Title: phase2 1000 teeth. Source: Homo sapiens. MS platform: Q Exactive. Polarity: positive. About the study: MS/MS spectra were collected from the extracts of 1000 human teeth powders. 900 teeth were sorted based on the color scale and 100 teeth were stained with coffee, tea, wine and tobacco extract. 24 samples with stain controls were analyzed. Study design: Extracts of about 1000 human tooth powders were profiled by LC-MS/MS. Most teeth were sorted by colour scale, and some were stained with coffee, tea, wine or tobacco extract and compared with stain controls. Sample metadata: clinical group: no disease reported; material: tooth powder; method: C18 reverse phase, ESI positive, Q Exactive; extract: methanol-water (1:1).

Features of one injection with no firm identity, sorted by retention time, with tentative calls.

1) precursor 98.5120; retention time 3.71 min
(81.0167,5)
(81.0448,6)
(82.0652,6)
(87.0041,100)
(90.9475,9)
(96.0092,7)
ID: No confident formula. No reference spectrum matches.

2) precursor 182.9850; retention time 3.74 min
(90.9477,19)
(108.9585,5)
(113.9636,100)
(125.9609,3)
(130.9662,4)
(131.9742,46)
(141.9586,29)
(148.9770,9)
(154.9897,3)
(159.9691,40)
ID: Reads as inorganic or metal-containing ion. (p = 0.80)

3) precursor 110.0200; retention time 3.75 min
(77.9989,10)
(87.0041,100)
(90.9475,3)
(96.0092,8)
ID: Probably not a sample metabolite as such: magnesium adduct ion, MgC2H4N3O+. (p = 0.92)

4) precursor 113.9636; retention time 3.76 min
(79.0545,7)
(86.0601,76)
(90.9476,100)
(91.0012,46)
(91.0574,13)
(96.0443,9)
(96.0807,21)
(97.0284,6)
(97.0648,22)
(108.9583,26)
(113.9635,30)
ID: No confident formula. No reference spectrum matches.

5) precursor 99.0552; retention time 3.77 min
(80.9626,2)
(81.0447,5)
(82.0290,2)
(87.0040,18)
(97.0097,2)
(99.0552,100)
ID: Likely formula C4H6N2O ([M+H]+, ion C4H7N2O+).

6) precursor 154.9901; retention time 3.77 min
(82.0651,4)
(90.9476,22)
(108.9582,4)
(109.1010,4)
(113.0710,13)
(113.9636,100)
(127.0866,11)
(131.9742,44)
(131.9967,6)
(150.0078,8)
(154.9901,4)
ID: Reads as inorganic or metal-containing ion. (p = 0.80)

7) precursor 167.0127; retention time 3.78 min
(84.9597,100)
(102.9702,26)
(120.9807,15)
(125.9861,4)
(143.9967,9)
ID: Reads as inorganic or metal-containing ion. (p = 0.80)

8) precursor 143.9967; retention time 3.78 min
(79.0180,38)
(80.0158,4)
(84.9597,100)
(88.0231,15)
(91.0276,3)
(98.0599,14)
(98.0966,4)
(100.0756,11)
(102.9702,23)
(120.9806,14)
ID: Probably not a sample metabolite as such: calcium adduct ion, CaC3H6NO3+. (p = 0.58)

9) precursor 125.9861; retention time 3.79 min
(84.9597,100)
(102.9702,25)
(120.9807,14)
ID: Probably not a sample metabolite as such: calcium adduct ion, CaC3H4NO2+. (p = 0.65)

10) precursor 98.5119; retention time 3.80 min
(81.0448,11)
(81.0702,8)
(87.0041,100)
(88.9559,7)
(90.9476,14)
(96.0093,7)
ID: No confident formula. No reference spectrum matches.

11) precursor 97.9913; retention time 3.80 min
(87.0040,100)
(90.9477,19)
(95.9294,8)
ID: Probably not a sample metabolite as such: magnesium adduct ion, MgC2H4NS+. A better scan would help confirm this. (p = 0.89)

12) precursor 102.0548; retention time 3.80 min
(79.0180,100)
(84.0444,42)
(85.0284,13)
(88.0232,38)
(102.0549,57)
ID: Likely formula C4H7NO2 ([M+H]+, ion C4H8NO2+).

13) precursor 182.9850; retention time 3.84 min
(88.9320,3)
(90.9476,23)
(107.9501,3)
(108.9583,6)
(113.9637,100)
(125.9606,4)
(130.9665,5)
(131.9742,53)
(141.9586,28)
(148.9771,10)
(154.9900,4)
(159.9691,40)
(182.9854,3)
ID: Probably not a sample metabolite as such: iron adduct ion, FeC5H7N2O2+. (p = 0.91)

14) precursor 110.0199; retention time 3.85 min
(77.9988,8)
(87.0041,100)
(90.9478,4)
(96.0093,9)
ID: Probably not a sample metabolite as such: magnesium adduct ion, MgC2H4N3O+. A better scan would help confirm this. (p = 0.90)

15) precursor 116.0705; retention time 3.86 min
(88.0757,100) [C4H10NO+ (loss of CO)]
(98.0602,17) [C5H8NO+ (loss of H2O)]
(98.0964,23)
(99.0441,3)
(116.0705,94) [precursor]
ID: Likely formula C5H9NO2 ([M+H]+, ion C5H10NO2+). (p = 0.86)

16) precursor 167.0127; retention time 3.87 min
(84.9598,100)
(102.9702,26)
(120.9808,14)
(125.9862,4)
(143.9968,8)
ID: Reads as inorganic or metal-containing ion. (p = 0.80)

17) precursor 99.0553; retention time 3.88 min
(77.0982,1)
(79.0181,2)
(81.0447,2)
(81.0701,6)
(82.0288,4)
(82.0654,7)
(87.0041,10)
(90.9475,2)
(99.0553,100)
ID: Likely formula C4H6N2O ([M+H]+, ion C4H7N2O+).

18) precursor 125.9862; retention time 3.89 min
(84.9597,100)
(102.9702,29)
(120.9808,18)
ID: Probably not a sample metabolite as such: calcium adduct ion, CaC3H4NO2+. (p = 0.65)

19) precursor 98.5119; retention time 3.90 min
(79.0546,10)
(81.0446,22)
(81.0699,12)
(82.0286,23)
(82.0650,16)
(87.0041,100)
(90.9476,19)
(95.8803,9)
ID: No confident formula. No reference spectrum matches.

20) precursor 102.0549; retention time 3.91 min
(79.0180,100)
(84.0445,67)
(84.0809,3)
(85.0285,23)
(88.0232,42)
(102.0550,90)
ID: Likely formula C4H7NO2 ([M+H]+, ion C4H8NO2+).

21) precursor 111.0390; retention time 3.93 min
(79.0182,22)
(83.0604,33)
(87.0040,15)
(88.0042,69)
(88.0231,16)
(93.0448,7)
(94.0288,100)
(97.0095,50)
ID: No confident formula. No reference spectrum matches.

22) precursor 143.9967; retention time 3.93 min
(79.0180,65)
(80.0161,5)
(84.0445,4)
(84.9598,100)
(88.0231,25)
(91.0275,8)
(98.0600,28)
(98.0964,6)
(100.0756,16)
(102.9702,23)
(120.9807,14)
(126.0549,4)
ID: Probably not a sample metabolite as such: calcium adduct ion, CaC3H6NO3+. (p = 0.58)
